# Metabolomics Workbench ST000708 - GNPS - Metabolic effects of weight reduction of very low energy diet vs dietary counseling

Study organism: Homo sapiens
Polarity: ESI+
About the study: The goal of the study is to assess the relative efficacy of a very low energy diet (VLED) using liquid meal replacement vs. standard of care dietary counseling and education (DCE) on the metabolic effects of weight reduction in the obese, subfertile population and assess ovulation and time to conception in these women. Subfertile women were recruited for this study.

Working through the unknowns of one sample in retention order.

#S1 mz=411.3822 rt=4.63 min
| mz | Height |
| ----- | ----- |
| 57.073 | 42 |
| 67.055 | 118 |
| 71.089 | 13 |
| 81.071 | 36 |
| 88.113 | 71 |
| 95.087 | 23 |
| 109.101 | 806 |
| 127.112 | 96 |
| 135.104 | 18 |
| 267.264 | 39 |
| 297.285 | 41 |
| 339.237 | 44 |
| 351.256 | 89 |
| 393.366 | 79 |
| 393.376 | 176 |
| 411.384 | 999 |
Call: Tentative composition C26H51O3+. This spectrum alone may not be enough to confirm it. Estimated probability 0.69.
Peak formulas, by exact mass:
  m/z 67.055 C5H7+
  m/z 81.071 C6H9+
  m/z 109.101 C8H13+
  m/z 127.112 C8H15O+
  m/z 411.384 precursor

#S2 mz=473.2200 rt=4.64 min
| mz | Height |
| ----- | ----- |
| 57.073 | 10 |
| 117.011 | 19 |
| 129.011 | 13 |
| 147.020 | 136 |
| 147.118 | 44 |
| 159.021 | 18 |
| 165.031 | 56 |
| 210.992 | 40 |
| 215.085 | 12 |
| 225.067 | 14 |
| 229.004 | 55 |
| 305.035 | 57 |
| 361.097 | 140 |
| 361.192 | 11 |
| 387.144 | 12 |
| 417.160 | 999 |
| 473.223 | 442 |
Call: Mass differences fit C4H8 to 417.160. Formula candidates: C23H39O6P2+ (score 0.17, explains 95%). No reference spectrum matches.

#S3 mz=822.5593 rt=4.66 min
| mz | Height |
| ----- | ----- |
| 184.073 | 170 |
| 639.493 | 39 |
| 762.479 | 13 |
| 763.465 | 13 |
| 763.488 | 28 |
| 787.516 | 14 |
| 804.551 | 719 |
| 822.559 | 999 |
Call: Ion C46H81NO9P+, likely [M+H]+ of C46H80NO9P; structure open. Class: Glycerophospholipids. Estimated probability 0.95.
Peak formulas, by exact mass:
  m/z 184.073 C5H15NO4P+
  m/z 804.551 C46H79NO8P+ (H2O lost)
  m/z 822.559 precursor

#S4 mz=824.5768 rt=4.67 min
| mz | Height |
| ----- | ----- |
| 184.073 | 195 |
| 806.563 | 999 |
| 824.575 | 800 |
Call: Tentative composition C46H81NO9P+. The selected precursor is its M+2 isotope peak.

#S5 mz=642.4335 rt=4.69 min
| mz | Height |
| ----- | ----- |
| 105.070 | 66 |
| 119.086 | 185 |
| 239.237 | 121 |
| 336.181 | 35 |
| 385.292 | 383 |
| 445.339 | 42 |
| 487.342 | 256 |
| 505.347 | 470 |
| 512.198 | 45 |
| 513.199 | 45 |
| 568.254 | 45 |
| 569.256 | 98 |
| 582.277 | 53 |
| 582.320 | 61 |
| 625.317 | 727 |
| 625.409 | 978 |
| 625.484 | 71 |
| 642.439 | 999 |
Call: Mass differences fit NH3 to 625.409. Small ions: 119.086 C9H11+, 105.070 C8H9+. No confident formula. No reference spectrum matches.

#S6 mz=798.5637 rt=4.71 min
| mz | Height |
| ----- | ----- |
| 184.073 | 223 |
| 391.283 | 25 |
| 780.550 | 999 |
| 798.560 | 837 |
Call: Ion C44H81NO9P+, likely [M+H]+ of C44H80NO9P; structure open. Class: Glycerophospholipids. Estimated probability 0.83.
Peak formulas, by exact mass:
  m/z 184.073 C5H15NO4P+
  m/z 780.550 C44H79NO8P+ (H2O lost)
  m/z 798.560 precursor

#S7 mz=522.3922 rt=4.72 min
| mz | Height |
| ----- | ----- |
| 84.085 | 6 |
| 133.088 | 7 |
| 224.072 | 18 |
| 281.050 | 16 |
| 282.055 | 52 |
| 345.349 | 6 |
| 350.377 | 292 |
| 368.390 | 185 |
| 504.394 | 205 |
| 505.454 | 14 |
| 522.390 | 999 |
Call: A weak lead: LPE O-22:1, C27H56NO6P, [M+H]+. This scan alone may not settle the call. Estimated probability 0.77.
Peak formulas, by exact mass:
  m/z 350.377 C24H48N+
  m/z 368.390 C24H50NO+
  m/z 522.390 precursor

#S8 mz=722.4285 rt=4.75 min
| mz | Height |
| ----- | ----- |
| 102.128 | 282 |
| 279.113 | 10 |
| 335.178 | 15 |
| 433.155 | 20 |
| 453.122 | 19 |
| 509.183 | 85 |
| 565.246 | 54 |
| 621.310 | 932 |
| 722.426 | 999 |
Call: Small ions: 102.128 C6H16N+. Formula candidates: C35H64NO14+ (score 0.09, explains 96%). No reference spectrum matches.

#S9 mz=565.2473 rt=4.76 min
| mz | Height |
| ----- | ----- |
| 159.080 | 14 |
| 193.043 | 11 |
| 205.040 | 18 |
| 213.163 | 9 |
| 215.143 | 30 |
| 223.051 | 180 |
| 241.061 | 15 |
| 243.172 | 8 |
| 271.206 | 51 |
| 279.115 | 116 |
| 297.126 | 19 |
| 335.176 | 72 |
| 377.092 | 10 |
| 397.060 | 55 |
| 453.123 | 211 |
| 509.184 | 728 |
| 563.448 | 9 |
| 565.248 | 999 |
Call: Tentative composition C29H43O7P2+. Estimated probability 0.58.
Peak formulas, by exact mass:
  m/z 215.143 C15H19O+
  m/z 223.051 C11H12O3P+
  m/z 271.206 C19H27O+
  m/z 397.060 C17H19O7P2+
  m/z 453.123 C21H27O7P2+
  m/z 509.184 C25H35O7P2+ (C4H8 lost)
  m/z 565.248 precursor

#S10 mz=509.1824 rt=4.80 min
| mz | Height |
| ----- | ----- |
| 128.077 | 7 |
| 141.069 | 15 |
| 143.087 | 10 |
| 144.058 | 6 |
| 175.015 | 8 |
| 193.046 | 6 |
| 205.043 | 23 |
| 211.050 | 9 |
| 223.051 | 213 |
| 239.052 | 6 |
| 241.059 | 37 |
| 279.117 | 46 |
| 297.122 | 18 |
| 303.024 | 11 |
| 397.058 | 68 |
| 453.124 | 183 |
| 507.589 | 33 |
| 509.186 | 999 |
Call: Likely metal adduct ion. Estimated probability 0.66.

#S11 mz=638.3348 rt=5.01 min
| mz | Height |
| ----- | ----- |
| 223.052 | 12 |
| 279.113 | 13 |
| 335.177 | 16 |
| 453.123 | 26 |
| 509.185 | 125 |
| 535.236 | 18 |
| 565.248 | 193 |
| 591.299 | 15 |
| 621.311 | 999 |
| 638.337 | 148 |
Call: Tentative composition C33H54NO7P2+. Estimated probability 0.59.
Peak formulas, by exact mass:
  m/z 509.185 C25H35O7P2+
  m/z 565.248 C29H43O7P2+ (C4H11N lost)
  m/z 621.311 C33H51O7P2+ (NH3 lost)
  m/z 638.337 precursor
Ranked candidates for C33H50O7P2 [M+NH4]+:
  CC(C)(C)c1ccc(OP2OCC3(CO2)COP(=O)(Oc2ccc(C(C)(C)C)cc2C(C)(C)C)OC3)c(C(C)(C)C)c1 0.39
  something else 0.61

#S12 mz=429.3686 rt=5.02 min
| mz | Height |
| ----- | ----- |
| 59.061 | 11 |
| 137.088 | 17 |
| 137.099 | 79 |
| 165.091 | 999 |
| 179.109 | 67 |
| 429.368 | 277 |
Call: Formula candidates: C24H49N2O4+ (score 0.50, explains 62%). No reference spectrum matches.

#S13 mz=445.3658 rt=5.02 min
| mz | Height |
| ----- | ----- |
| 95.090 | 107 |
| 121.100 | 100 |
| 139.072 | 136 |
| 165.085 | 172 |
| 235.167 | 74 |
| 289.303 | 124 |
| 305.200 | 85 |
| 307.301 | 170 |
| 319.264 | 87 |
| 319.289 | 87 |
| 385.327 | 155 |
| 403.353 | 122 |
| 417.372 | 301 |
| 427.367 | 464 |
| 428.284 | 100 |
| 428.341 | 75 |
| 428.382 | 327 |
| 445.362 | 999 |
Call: Mass differences fit NH3 to 428.341, CO to 417.372. No confident formula. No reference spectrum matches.

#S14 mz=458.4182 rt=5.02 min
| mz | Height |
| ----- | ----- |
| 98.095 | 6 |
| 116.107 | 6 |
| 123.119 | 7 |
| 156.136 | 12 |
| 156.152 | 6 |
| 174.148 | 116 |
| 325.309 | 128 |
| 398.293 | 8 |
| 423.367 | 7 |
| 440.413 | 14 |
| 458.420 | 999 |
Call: Ion C27H56NO4+, likely [M+H]+ of C27H55NO4; structure open. Class: Fatty Acyls. This scan alone may not settle the call. Estimated probability 0.82.
Peak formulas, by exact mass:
  m/z 116.107 C6H14NO+
  m/z 174.148 C9H20NO2+
  m/z 325.309 C21H41O2+
  m/z 440.413 C27H54NO3+ (H2O lost)
  m/z 458.420 precursor

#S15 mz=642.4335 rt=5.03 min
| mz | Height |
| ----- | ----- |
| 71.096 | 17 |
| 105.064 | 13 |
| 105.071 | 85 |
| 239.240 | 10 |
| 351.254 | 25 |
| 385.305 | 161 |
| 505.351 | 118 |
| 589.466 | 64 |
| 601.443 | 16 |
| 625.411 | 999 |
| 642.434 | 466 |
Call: Mass differences fit NH3 to 625.411. Small ions: 105.071 C8H9+. No confident formula. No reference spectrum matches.

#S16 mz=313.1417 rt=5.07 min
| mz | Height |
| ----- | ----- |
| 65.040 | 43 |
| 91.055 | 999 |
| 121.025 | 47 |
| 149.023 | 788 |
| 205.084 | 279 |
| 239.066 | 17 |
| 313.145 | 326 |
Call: [M+H]+ of C19H20O4; probably Benzyl butyl phthalate, CCCCOC(=O)c1ccccc1C(=O)OCc1ccccc1 or a near isomer. Estimated probability 0.81.
Peak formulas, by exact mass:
  m/z 91.055 C7H7+
  m/z 149.023 C8H5O3+
  m/z 205.084 C12H13O3+
  m/z 313.145 precursor
Ranked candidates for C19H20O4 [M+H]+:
  Benzyl butyl phthalate, CCCCOC(=O)c1ccccc1C(=O)OCc1ccccc1 0.45
  something else 0.55

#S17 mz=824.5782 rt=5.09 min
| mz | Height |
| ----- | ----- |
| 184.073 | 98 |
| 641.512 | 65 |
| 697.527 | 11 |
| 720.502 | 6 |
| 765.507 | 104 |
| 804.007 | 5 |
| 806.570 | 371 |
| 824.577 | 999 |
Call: A weak lead: PC 38:5;O, C46H82NO9P, [M+H]+. Estimated probability 0.59.
Peak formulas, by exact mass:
  m/z 184.073 C5H15NO4P+
  m/z 765.507 C43H74O9P+ (C3H9N lost)
  m/z 806.570 C46H81NO8P+ (H2O lost)
  m/z 824.577 precursor

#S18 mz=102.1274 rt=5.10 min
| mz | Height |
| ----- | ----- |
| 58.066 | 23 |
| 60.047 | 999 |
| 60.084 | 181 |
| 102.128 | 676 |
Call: Tentative composition C6H16N+. Much of the strong signal is not assigned to this ion.

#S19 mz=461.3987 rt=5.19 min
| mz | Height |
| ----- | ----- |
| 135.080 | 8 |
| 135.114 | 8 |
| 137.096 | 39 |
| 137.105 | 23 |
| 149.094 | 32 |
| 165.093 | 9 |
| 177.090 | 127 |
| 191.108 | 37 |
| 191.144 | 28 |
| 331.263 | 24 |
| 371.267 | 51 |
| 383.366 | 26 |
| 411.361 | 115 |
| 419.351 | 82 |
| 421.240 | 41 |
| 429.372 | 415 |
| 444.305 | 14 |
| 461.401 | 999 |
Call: Tentative composition C30H53O3+. Estimated probability 0.81.
Peak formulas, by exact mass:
  m/z 137.096 C9H13O+
  m/z 177.090 C11H13O2+
  m/z 191.144 C13H19O+
  m/z 331.263 C22H35O2+
  m/z 383.366 C28H47+ (C2H6O3 lost)
  m/z 411.361 C29H47O+ (CH6O2 lost)
  m/z 419.351 C27H47O3+ (C3H6 lost)
  m/z 429.372 C29H49O2+ (CH4O lost)
  m/z 461.401 precursor
Ranked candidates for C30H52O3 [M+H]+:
  COC1Cc2c(C)c(O)c(C)c(C)c2OC1(C)CCCC(C)CCCC(C)CCCC(C)C 0.13
  Schleicherastatin 1, CCC(CC(O)C(C)C1CCC2C3C(OC)C=C4CC(O)CCC4(C)C3CCC12C)C(C)C 0.13
  COC1(OC)CCC2(C)C(C1)C(=O)CC1C2CCC2(C)C(C(C)CCC(C)C(C)C)CCC12 0.07
  COCc1c(C)c2c(c(C)c1O)CCC(C)(CCCC(C)CCCC(C)CCCC(C)C)O2 0.07
  COCc1c(C)c(C)c(O)c2c1OC(C)(CCCC(C)CCCC(C)CCCC(C)C)CC2 0.05
  something else 0.55

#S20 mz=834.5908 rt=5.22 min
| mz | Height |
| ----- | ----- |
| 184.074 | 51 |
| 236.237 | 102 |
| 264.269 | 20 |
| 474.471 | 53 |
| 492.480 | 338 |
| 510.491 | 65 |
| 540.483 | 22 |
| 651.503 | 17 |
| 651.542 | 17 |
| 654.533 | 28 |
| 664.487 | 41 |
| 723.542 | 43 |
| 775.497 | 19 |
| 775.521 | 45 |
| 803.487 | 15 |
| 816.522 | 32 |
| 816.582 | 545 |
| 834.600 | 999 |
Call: A weak lead: Hex2Cer 32:1;O2, C44H83NO13, [M+H]+. Estimated probability 0.56.
Peak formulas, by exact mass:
  m/z 184.074 C12H10NO+
  m/z 236.237 C16H30N+
  m/z 492.480 C32H62NO2+
  m/z 510.491 C32H64NO3+
  m/z 654.533 C38H72NO7+
  m/z 723.542 C42H75O9+
  m/z 775.521 C41H75O13+ (C3H9N lost)
  m/z 816.582 C44H82NO12+ (H2O lost)
  m/z 834.600 precursor

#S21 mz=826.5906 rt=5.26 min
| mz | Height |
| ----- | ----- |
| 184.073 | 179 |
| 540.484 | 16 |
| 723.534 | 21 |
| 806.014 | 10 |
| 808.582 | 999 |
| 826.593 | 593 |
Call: Probably PC 38:4;O, C46H84NO9P, as [M+H]+. Estimated probability 0.71.
Peak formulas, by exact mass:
  m/z 184.073 C5H15NO4P+
  m/z 808.582 C46H83NO8P+ (H2O lost)
  m/z 826.593 precursor

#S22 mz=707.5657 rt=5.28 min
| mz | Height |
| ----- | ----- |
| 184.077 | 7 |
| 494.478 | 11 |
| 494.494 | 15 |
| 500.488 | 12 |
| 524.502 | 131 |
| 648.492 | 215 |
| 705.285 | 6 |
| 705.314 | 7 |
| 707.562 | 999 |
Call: Mass differences fit C3H9N to 648.492. Formula candidates: C38H80N2O7P+ (score 0.11, explains 89%). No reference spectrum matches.

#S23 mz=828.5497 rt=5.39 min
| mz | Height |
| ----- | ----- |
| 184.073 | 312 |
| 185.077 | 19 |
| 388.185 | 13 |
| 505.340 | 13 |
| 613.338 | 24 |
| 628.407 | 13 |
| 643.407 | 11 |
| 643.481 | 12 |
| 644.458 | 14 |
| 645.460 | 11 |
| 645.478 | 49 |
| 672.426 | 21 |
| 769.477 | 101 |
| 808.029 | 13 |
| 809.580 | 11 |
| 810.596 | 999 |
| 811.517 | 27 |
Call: Tentative composition C48H79NO8P+.

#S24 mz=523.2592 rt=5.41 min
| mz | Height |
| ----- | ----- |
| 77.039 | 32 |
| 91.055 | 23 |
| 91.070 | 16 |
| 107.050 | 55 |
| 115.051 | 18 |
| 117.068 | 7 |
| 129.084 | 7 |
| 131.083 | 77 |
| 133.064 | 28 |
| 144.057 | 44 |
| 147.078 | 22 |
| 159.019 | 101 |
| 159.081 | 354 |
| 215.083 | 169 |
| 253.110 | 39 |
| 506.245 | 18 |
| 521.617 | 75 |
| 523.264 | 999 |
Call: Small ions: 107.050 C7H7O+, 91.055 C7H7+, 77.039 C6H5+. No confident formula. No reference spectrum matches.

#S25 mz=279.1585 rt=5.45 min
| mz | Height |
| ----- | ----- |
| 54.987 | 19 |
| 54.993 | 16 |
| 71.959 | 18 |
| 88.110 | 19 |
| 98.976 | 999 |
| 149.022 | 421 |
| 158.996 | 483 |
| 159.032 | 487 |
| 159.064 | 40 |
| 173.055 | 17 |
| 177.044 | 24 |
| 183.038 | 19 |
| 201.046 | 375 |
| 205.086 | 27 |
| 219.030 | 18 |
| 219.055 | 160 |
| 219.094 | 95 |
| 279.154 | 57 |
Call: Likely calcium adduct ion: CaC10H27N2O4+. Estimated probability 0.73.
